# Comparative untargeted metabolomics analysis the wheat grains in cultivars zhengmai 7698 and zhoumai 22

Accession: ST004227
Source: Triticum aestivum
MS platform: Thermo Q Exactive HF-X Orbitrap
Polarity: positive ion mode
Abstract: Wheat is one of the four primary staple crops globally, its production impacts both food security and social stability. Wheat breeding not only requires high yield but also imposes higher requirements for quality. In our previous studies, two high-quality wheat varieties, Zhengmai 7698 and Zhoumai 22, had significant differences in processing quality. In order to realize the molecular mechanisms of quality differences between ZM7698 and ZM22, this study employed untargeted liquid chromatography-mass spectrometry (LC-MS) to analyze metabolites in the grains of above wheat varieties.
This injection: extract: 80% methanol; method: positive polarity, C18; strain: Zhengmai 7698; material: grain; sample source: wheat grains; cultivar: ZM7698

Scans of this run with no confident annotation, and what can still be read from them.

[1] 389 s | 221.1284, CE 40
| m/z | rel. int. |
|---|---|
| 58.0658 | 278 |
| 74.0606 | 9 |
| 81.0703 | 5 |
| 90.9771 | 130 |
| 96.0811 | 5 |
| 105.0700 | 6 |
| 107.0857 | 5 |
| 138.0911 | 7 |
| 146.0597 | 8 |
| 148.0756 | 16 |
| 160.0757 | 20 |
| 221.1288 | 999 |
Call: Tentatively O=c1cccc2n1CC1CC2CN(CO)C1 (C12H16N2O2, [M+H]+). The spectrum may be mixed.
Peak formulas, by exact mass: 58.0658: C3H8N+; 148.0756: C9H10NO+ (C3H7NO lost); 160.0757: C10H10NO+ (C2H7NO lost); 221.1288: C12H17N2O2+ (precursor)
Structure candidates for C12H16N2O2 [M+H]+, most likely first: O=c1cccc2n1CC1CC2CN(CO)C1, p=0.52; CN1CC2CC(C1)C(O)n1c2cccc1=O, p=0.06; something else, p=0.42

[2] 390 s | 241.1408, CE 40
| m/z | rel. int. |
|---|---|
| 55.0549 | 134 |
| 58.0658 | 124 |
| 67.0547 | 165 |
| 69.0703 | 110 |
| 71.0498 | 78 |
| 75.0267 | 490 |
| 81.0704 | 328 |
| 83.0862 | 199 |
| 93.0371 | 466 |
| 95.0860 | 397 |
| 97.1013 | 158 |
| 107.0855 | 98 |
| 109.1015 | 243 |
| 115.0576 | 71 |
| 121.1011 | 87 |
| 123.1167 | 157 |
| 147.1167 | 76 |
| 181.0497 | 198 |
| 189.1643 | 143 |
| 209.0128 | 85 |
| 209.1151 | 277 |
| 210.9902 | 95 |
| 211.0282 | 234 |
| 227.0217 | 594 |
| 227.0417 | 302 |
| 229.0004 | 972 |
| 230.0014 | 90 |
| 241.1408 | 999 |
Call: Ion C11H22NaO4+, likely [M+Na]+ of C11H22O4; structure open. The spectrum may be mixed.

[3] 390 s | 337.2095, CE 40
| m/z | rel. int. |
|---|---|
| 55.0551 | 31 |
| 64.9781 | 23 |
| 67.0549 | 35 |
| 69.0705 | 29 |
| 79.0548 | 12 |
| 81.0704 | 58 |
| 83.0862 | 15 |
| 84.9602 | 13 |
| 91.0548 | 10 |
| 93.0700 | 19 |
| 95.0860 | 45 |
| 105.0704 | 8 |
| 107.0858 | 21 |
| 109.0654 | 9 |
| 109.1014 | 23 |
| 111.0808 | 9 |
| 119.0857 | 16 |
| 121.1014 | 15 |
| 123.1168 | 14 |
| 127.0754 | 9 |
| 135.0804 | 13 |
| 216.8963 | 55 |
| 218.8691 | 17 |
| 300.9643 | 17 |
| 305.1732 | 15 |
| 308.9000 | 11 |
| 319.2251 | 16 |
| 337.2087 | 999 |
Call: Low-mass fragments fit 123.1168 C9H15+, 121.1014 C9H13+, 119.0857 C9H11+, 111.0808 C7H11O+, 109.1014 C8H13+, 109.0654 C7H9O+, 107.0858 C8H11+, 105.0704 C8H9+, 95.0860 C7H11+, 93.0700 C7H9+, 91.0548 C7H7+, 83.0862 C6H11+, 81.0704 C6H9+, 79.0548 C6H7+, 69.0705 C5H9+, 67.0549 C5H7+, 55.0551 C4H7+. The spectrum may be mixed.

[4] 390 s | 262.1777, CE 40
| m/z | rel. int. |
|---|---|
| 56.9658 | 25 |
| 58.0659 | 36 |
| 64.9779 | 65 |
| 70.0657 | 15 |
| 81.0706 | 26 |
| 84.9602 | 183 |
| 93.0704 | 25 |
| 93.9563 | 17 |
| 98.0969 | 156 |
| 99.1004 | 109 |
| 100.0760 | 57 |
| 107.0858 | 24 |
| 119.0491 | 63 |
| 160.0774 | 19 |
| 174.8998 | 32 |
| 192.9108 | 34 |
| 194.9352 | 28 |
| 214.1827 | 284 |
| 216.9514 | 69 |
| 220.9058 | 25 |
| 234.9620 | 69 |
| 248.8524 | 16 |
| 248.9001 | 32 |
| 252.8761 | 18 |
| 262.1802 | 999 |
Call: Low-mass fragments fit 107.0858 C8H11+, 100.0760 C5H10NO+, 98.0969 C6H12N+, 93.0704 C7H9+, 81.0706 C6H9+, 70.0657 C4H8N+, 58.0659 C3H8N+.

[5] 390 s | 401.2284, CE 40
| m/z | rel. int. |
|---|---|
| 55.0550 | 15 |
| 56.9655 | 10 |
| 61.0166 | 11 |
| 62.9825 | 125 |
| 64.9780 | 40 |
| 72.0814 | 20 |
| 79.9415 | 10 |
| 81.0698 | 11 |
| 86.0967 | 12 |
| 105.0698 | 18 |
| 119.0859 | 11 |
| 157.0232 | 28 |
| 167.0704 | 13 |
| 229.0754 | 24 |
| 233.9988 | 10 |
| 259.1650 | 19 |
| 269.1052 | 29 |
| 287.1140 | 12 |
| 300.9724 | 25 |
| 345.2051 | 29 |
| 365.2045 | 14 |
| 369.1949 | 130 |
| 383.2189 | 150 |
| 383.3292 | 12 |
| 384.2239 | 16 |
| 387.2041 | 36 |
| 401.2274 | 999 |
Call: Neutral losses: H2O to 383.2189. Low-mass fragments fit 119.0859 C9H11+, 105.0698 C8H9+, 86.0967 C5H12N+, 81.0698 C6H9+, 72.0814 C4H10N+, 55.0550 C4H7+. The spectrum may be mixed.

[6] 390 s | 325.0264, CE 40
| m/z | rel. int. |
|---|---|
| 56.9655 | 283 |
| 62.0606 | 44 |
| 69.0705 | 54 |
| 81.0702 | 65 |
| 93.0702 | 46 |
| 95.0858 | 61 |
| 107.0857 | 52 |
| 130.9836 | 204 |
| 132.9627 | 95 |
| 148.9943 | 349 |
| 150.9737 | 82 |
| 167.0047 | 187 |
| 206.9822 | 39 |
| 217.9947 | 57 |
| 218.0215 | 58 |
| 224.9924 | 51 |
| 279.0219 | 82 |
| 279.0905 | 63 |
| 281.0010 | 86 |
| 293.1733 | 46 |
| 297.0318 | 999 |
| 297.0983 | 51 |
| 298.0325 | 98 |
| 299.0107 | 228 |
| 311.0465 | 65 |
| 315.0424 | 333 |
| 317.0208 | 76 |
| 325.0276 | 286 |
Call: Likely calcium adduct ion: CaC9H17O8S+. The spectrum may be mixed.

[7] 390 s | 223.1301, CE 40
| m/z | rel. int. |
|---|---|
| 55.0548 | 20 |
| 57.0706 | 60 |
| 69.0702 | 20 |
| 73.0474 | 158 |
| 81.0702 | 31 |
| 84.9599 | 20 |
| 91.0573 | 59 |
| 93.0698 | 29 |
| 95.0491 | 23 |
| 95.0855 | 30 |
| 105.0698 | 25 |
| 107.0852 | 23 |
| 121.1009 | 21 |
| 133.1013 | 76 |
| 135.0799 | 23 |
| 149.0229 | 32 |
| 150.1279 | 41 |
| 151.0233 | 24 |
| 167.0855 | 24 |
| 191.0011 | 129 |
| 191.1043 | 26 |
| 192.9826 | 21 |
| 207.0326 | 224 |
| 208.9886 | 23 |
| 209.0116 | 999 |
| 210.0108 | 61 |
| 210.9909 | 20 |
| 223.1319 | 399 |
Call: Ion formula probably C11H20NaO3+. Another ion of the same compound would help confirm this. The spectrum may be mixed.

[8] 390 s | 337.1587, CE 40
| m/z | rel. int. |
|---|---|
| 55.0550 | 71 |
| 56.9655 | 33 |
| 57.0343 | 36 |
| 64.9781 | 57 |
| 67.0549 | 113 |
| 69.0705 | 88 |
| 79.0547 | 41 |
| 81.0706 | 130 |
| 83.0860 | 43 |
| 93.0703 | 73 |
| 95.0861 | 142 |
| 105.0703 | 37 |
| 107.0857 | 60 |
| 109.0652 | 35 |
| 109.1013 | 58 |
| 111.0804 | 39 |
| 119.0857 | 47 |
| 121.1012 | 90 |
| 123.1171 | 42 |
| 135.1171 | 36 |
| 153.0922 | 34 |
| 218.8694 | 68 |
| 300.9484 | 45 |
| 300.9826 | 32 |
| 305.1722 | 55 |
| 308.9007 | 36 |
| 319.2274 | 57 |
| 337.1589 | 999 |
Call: Low-mass fragments fit 135.1171 C10H15+, 123.1171 C9H15+, 121.1012 C9H13+, 119.0857 C9H11+, 109.1013 C8H13+, 109.0652 C7H9O+, 107.0857 C8H11+, 105.0703 C8H9+, 95.0861 C7H11+, 93.0703 C7H9+, 83.0860 C6H11+, 81.0706 C6H9+, 79.0547 C6H7+, 69.0705 C5H9+, 67.0549 C5H7+, 57.0343 C3H5O+, 55.0550 C4H7+. The spectrum may be mixed.

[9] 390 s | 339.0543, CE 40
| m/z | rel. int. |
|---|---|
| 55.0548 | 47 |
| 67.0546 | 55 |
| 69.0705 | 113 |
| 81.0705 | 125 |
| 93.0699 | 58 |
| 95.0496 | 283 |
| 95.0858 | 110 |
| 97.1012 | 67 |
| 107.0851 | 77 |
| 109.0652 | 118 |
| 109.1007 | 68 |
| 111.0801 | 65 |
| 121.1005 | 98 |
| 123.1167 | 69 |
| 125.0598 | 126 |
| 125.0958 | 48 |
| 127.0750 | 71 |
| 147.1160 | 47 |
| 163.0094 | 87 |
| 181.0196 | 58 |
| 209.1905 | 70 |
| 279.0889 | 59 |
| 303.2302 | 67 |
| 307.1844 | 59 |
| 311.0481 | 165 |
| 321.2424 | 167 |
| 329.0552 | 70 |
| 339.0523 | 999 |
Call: Low-mass fragments fit 123.1167 C9H15+, 109.1007 C8H13+, 109.0652 C7H9O+, 107.0851 C8H11+, 97.1012 C7H13+, 95.0858 C7H11+, 95.0496 C6H7O+, 93.0699 C7H9+, 81.0705 C6H9+, 69.0705 C5H9+, 67.0546 C5H7+, 55.0548 C4H7+. The spectrum may be mixed.

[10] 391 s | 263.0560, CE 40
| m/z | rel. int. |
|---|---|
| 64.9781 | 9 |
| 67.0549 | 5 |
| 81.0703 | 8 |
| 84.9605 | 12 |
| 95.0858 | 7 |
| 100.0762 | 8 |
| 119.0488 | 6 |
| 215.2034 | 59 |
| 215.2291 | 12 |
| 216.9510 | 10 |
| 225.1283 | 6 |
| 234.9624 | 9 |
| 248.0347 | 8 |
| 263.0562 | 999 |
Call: Low-mass fragments fit 100.0762 C5H10NO+, 67.0549 C5H7+.

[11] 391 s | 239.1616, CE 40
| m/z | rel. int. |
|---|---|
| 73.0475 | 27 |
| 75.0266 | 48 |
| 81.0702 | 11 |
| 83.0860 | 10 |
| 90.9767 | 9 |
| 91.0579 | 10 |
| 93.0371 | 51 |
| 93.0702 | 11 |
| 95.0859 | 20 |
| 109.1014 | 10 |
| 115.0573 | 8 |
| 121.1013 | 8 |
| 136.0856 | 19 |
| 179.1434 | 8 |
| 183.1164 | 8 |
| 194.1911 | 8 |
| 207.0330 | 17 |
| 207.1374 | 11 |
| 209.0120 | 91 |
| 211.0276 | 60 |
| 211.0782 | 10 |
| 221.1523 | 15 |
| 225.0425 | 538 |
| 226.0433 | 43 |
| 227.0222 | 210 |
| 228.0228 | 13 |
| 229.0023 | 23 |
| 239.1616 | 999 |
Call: Likely siloxane background ion. The spectrum may be mixed.

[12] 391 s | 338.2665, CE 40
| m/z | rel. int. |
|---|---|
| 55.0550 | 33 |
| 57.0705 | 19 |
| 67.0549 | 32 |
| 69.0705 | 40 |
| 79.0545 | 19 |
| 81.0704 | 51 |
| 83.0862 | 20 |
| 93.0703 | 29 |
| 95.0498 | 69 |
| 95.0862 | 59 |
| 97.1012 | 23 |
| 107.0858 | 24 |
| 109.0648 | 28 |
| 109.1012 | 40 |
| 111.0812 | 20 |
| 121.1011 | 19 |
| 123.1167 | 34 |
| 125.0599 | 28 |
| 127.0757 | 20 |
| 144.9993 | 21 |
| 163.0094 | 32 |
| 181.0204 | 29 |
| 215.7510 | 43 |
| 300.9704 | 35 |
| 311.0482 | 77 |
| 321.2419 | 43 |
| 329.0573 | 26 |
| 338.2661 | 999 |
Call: Composition C18H37NNaO3+; not identified further. Another ion of the same compound would help confirm this. The spectrum may be mixed.
Peak formulas, by exact mass: 55.0550: C4H7+; 57.0705: C4H9+; 67.0549: C5H7+; 69.0705: C5H9+; 79.0545: C6H7+; 81.0704: C6H9+; 83.0862: C6H11+; 93.0703: C7H9+; 95.0498: C6H7O+; 95.0862: C7H11+; 97.1012: C7H13+; 107.0858: C8H11+; 109.0648: C7H9O+; 109.1012: C8H13+; 111.0812: C7H11O+; 121.1011: C9H13+; 123.1167: C9H15+; 125.0599: C7H9O2+; 127.0757: C7H11O2+; 321.2419: C18H34NaO3+ (NH3 lost); 338.2661: C18H37NNaO3+ (precursor)

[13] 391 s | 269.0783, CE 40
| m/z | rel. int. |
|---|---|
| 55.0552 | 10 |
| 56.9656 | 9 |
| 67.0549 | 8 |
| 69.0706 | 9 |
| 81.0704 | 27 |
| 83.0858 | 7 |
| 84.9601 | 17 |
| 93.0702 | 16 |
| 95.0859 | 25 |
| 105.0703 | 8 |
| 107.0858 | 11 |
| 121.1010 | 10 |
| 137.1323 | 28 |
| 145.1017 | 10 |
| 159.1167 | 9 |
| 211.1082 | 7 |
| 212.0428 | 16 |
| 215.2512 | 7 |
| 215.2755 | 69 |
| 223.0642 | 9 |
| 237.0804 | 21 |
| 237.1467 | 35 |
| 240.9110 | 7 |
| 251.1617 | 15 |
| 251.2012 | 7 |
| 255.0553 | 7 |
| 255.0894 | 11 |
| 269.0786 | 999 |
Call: Low-mass fragments fit 145.1017 C11H13+, 107.0858 C8H11+, 105.0703 C8H9+, 95.0859 C7H11+, 93.0702 C7H9+, 83.0858 C6H11+, 81.0704 C6H9+, 69.0706 C5H9+, 67.0549 C5H7+.

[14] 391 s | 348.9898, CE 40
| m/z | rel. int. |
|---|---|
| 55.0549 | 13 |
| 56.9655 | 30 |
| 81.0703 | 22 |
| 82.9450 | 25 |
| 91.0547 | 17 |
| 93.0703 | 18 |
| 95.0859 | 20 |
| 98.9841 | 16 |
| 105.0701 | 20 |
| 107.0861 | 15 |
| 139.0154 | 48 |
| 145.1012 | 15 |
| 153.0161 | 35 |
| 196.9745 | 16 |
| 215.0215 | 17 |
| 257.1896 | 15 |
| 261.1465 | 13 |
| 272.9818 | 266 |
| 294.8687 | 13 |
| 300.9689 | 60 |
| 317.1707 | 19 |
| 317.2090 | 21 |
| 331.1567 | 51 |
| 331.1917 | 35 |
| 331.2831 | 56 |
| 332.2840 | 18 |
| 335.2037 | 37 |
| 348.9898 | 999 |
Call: Likely Tris(1-chloro-2-propyl)phosphate, CC(CCl)OP(=O)(OC(C)CCl)OC(C)CCl or a close isomer (C9H18Cl3O4P, [M+Na]+). Likely class: Organic phosphoric acids and derivatives.
Peak formulas, by exact mass: 55.0549: C4H7+; 81.0703: C6H9+; 91.0547: C7H7+; 93.0703: C7H9+; 95.0859: C7H11+; 105.0701: C8H9+; 107.0861: C8H11+; 348.9898: C9H18Cl3NaO4P+ (precursor)
Structure candidates for C9H18Cl3O4P [M+Na]+, most likely first: Tris(1-chloro-2-propyl)phosphate, CC(CCl)OP(=O)(OC(C)CCl)OC(C)CCl, p=0.13; Tris(3-chloropropyl) phosphate, O=P(OCCCCl)(OCCCCl)OCCCCl, p=0.09; something else, p=0.78

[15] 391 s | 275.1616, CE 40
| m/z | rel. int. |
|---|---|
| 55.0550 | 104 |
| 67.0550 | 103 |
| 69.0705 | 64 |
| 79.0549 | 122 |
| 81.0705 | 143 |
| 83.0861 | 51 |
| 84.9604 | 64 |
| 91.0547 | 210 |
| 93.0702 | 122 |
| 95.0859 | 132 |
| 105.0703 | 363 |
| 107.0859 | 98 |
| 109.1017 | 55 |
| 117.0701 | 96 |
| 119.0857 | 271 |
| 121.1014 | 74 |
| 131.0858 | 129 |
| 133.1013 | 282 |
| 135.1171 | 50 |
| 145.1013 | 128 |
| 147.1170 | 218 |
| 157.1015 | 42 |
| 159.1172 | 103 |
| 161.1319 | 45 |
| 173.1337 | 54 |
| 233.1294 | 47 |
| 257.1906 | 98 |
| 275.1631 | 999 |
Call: Ion formula probably C15H24NaO3+. This scan alone may not settle the call. The spectrum may be mixed.
Peak formulas, by exact mass: 55.0550: C4H7+; 67.0550: C5H7+; 69.0705: C5H9+; 79.0549: C6H7+; 81.0705: C6H9+; 83.0861: C6H11+; 91.0547: C7H7+; 93.0702: C7H9+; 95.0859: C7H11+; 105.0703: C8H9+; 107.0859: C8H11+; 109.1017: C8H13+; 117.0701: C9H9+; 119.0857: C9H11+; 121.1014: C9H13+; 131.0858: C10H11+; 133.1013: C10H13+; 135.1171: C10H15+; 145.1013: C11H13+; 147.1170: C11H15+; 157.1015: C12H13+; 159.1172: C12H15+; 161.1319: C12H17+; 173.1337: C13H17+; 275.1631: C15H24NaO3+ (precursor)

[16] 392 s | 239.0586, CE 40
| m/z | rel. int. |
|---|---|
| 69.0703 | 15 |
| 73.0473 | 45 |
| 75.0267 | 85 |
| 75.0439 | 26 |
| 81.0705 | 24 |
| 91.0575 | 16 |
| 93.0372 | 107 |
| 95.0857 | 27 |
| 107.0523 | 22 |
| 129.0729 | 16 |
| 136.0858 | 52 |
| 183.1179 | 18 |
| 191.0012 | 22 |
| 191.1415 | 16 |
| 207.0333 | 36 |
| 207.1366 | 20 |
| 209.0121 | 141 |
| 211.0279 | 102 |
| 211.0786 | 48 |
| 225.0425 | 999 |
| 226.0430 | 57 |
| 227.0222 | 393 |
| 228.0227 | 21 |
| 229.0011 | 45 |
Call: Likely siloxane background ion. The spectrum may be mixed.

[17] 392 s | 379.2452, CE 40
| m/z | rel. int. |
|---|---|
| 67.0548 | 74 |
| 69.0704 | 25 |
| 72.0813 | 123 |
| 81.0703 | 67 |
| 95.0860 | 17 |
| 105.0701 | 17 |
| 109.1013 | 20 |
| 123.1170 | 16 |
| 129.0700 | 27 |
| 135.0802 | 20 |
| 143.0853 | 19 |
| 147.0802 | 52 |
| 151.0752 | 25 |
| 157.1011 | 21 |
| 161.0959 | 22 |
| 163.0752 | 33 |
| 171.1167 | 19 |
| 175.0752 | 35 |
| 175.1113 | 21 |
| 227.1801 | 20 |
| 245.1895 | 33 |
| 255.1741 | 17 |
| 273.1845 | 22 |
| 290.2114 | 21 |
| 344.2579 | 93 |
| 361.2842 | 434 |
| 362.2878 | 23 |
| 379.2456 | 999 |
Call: Composition C20H36NaO5+; not identified further. Another ion of the same compound would help confirm this. The spectrum may be mixed.

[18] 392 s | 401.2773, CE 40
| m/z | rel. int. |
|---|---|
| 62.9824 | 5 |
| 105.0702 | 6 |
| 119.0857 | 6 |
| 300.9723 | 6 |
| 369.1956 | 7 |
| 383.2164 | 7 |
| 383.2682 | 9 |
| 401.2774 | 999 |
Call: Ion C22H38N2NaO3+, likely [M+Na]+ of C22H38N2O3; structure open.

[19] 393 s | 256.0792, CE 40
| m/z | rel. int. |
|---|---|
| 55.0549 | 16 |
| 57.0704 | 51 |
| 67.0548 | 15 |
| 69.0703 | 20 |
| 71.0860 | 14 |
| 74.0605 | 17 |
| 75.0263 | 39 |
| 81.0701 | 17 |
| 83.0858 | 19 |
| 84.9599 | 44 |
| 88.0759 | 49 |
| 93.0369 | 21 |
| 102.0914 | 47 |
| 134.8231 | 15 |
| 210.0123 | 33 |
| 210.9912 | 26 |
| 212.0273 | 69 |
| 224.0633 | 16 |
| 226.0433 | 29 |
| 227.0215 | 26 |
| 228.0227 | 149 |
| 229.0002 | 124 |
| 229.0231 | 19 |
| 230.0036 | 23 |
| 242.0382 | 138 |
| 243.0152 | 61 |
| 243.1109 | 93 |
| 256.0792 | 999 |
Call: Low-mass fragments fit 88.0759 C4H10NO+, 74.0605 C3H8NO+, 71.0860 C5H11+, 69.0703 C5H9+, 67.0548 C5H7+, 57.0704 C4H9+, 55.0549 C4H7+.
